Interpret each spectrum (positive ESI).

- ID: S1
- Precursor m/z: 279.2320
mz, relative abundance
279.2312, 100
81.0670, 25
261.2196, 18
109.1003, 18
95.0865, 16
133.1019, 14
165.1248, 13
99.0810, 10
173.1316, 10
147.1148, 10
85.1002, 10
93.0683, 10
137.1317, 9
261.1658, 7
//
The ion is C18H31O2+. RT 303 s.

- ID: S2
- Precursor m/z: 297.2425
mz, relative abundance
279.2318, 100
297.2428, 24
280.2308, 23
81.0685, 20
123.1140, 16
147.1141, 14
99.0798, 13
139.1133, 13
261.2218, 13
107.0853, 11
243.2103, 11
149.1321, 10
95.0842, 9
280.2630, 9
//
The ion is C18H33O3+. RT 304 s.

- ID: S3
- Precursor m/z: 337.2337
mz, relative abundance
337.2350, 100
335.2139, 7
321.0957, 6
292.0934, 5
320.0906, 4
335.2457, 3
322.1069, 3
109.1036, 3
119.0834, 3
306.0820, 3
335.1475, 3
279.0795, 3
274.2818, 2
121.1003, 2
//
Tentative composition C18H34NaO4+. A better scan would help confirm this. RT 304 s.

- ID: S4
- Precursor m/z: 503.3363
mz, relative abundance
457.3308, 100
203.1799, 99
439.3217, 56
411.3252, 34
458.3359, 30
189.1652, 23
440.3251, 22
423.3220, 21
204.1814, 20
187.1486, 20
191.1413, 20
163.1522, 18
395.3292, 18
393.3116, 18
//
The ion is C30H47O6+. A better scan would help confirm this. RT 305 s.

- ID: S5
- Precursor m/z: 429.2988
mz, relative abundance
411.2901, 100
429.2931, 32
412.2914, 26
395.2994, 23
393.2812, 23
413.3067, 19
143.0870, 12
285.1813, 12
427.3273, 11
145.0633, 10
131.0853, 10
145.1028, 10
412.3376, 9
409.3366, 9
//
Tentative composition C27H41O4+. RT 305 s.

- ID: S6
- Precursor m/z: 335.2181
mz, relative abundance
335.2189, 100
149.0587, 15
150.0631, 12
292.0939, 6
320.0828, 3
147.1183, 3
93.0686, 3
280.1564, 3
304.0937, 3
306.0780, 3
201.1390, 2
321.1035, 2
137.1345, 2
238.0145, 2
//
The ion is C18H32NaO4+. A better scan would help confirm this. RT 306 s.

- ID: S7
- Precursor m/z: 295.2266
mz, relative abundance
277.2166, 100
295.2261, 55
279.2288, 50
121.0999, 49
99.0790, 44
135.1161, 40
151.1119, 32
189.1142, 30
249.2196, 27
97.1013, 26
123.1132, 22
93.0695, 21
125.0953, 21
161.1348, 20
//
The ion is C18H31O3+. RT 307 s.

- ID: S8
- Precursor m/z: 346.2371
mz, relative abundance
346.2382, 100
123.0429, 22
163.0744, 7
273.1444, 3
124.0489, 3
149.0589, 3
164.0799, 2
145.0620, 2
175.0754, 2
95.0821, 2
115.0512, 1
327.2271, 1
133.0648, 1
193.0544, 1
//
Ranked ion formulas (unconfirmed): C21H32NO3+ 0.20. RT 308 s.

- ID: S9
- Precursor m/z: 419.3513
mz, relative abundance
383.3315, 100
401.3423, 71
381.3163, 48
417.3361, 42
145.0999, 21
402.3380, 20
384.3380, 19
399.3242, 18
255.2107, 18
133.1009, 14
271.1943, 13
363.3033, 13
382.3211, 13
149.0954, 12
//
Likely formula C27H46O3 ([M+H]+, ion C27H47O3+). RT 309 s.

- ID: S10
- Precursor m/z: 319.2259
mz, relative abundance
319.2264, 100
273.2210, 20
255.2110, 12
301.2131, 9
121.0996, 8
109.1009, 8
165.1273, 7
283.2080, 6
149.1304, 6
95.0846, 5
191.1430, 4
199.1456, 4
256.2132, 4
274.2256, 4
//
The ion is C20H31O3+. A better scan would help confirm this. RT 310 s.

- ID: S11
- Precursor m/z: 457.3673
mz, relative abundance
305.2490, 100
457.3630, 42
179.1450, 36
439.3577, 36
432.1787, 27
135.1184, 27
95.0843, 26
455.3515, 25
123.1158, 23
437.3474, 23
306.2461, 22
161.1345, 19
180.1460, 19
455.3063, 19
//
The ion is C30H49O3+. RT 310 s.

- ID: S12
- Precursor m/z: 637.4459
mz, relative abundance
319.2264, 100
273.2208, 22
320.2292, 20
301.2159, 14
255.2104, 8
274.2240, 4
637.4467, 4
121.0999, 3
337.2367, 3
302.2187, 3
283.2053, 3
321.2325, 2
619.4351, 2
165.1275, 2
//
The ion is C40H61O6+. RT 311 s.

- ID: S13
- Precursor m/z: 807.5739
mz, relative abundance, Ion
415.2809, 100, 
416.2844, 23, 
357.2783, 21, C24H37O2+
433.2927, 16, C26H41O5+
608.4214, 14, 
807.5713, 11, C48H80NaO8+ precursor
608.9236, 11, 
358.2834, 8, 
449.2556, 7, 
609.4238, 5, 
417.2870, 5, 
431.2441, 4, 
434.2971, 4, 
413.2340, 3, 
//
The ion is C48H80NaO8+. A better scan would help confirm this. (p = 0.95). RT 313 s.

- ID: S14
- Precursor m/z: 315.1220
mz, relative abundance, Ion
149.0591, 100, C9H9O2+
150.0623, 13, 
105.0323, 12, C7H5O+
//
Tentatively Diethylene glycol dibenzoate, O=C(OCCOCCOC(=O)c1ccccc1)c1ccccc1 (C18H18O5, [M+H]+). (p = 0.62). RT 316 s.
Structure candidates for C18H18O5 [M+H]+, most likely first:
- Diethylene glycol dibenzoate, O=C(OCCOCCOC(=O)c1ccccc1)c1ccccc1, p=0.62
- something else, p=0.38

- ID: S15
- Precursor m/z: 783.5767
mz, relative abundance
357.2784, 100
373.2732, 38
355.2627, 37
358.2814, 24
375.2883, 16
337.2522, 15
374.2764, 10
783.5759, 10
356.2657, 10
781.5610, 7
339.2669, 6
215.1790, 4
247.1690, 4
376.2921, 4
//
Tentative composition C48H79O8+. RT 316 s.

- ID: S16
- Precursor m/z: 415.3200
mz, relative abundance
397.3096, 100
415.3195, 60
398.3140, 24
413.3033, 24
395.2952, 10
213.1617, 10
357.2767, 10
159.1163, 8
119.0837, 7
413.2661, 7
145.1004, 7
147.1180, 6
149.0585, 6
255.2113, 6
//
The ion is C27H43O3+. RT 319 s.

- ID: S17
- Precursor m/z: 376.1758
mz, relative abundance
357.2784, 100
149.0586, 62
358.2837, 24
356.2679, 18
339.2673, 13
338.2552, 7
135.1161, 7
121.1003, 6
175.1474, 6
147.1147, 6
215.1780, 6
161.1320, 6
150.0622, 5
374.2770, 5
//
The ion is C20H26NO6+. Some main peaks are unassigned, so the spectrum may be mixed. RT 319 s.

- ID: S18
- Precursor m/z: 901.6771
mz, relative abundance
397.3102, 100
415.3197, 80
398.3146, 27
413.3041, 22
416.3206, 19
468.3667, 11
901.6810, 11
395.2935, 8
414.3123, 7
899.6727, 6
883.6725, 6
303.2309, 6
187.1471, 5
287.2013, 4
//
The ion is C54H93O10+. RT 321 s.

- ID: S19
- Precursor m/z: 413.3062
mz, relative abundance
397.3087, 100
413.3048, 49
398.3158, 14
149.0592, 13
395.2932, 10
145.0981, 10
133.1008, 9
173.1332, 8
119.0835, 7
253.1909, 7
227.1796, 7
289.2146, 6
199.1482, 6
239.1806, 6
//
Mass differences fit H2O to 395.2932. By mass alone: 133.1008 C10H13+. RT 322 s.

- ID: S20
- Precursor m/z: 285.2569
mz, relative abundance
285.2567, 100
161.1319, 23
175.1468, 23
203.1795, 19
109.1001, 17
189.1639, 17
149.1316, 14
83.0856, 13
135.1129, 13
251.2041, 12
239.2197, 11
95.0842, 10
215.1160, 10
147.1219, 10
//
The ion is C21H33+. A better scan would help confirm this. RT 323 s.

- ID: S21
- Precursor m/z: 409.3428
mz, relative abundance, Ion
409.3400, 100, C24H45N2O3+ precursor
84.0795, 58, C5H10N+
130.0856, 25, C6H12NO2+
147.1125, 21, C6H15N2O2+
357.2874, 9, C23H37N2O+
109.1010, 8, C8H13+
355.2703, 8, 
357.2691, 8, 
129.1039, 8, 
390.2549, 8, 
389.3047, 7, 
138.0231, 7, 
276.1602, 7, 
329.6602, 7, 
//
Likely the lipid FA 18:2 amide of lysine (C24H44N2O3, [M+H]+). (p = 0.74). RT 325 s.

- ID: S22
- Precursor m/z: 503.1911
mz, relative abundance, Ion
149.0592, 100, C9H9O2+
501.3301, 23, 
150.0635, 15, 
484.3441, 12, 
193.0851, 11, C11H13O3+
485.3510, 10, 
293.0997, 10, C15H17O6+
501.2820, 9, 
337.1287, 8, 
500.3621, 8, 
470.3525, 8, 
501.3706, 7, 
99.0441, 7, C5H7O2+
282.0824, 7, 
//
Tentative composition C26H31O10+. (p = 0.55). RT 326 s.

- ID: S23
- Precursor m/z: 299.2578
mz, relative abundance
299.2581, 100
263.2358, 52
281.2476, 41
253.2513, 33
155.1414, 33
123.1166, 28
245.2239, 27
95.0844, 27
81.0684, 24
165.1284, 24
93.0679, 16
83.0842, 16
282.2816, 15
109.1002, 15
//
The ion is C18H35O3+. A better scan would help confirm this. RT 326 s.

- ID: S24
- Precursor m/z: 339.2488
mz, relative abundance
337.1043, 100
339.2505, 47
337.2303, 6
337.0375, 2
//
Tentative composition C18H36NaO4+. A better scan would help confirm this. Some main peaks are unassigned, so the spectrum may be mixed. RT 327 s.

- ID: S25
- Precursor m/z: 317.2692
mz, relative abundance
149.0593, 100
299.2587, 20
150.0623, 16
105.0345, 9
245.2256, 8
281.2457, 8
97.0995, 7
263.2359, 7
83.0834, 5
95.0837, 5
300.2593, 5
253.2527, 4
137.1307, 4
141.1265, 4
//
The ion is C18H37O4+. A better scan would help confirm this. RT 328 s.

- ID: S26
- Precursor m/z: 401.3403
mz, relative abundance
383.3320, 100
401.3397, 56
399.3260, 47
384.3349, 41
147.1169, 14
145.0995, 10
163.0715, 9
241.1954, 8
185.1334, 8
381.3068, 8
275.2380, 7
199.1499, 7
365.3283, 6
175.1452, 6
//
Likely formula C27H44O2 ([M+H]+, ion C27H45O2+). RT 329 s.

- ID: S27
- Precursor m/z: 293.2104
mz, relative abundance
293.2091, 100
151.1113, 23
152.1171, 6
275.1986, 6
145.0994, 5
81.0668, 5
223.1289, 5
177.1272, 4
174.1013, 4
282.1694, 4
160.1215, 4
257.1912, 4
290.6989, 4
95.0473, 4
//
The ion is C18H29O3+. RT 329 s.

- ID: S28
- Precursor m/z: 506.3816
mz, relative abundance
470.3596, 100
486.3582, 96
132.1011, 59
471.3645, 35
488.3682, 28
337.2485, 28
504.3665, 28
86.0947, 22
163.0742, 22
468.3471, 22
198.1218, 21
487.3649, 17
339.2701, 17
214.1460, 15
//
The ion is C30H52NO5+. A better scan would help confirm this. RT 329 s.

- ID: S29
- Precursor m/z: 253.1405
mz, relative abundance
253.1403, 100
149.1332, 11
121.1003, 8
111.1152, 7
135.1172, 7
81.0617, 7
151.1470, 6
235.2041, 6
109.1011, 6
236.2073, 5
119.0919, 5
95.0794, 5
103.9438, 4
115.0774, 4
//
Tentative composition C12H22NaO4+. This spectrum alone may not be enough to confirm it. RT 331 s.

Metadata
Species: Homo sapiens
MS platform: maXis
Material: feces
Project: Danone fermentation study
Keywords: fecal, fermentation, fermented foods
